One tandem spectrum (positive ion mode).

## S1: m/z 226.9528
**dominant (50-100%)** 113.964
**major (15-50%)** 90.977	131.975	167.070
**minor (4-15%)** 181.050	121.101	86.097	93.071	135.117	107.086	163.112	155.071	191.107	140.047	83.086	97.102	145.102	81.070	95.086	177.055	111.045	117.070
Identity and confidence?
Not annotated. RT = 0.1 min

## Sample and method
Organism: Mus musculus
Instrument: Q Exactive
Preparation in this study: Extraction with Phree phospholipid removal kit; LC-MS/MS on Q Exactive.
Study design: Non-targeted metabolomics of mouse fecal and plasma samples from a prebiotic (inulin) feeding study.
Sample metadata: extract: Phree phospholipid removal kit; treatment: inulin prebiotic; material: plasma
Title: Plasma and Fecal Samples
